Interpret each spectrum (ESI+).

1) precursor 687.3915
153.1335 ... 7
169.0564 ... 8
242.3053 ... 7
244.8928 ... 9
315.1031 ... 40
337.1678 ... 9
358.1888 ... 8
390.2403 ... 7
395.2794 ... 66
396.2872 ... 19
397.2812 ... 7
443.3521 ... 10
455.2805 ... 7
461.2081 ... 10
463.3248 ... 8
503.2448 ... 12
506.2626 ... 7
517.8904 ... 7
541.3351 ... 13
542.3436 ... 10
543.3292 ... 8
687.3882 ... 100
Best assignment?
Best ion formula, uncertain: C33H60NaO13+. Confidence 0.54. Retention 7.2 min.
Annotated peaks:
  m/z 687.3882 C33H60NaO13+ precursor
  m/z 541.3351 C27H50NaO9+
  m/z 463.3248 C24H47O8+
  m/z 443.3521 C27H48NaO3+

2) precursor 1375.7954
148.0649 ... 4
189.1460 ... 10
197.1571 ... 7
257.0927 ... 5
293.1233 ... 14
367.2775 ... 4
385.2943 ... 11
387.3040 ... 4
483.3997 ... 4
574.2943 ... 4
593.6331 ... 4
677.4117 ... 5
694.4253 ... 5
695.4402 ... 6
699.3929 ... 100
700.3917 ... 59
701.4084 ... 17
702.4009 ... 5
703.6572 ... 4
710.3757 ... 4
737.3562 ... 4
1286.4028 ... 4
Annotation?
Composition C68H120NaO26+; not identified further. Another ion of the same compound would help confirm this. Some main peaks are unassigned, so the spectrum may be mixed. Retention 7.3 min.

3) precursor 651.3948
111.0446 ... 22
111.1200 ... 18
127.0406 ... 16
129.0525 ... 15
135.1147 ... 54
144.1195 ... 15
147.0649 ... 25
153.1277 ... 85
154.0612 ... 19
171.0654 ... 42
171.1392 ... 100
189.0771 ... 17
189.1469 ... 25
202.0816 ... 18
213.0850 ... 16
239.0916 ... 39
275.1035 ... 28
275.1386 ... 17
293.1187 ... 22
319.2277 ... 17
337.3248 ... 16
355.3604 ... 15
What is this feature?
Best ion formula, uncertain: C32H59O13+. Retention 7.4 min.

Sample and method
Study organism: Homo sapiens
Acquired on: maXis
Study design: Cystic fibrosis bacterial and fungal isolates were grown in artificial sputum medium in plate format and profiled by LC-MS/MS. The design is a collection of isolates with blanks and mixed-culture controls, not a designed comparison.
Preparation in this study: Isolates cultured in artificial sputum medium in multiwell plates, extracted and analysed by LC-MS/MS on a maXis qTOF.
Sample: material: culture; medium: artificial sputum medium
Project: CF Strains ASM Media
Repository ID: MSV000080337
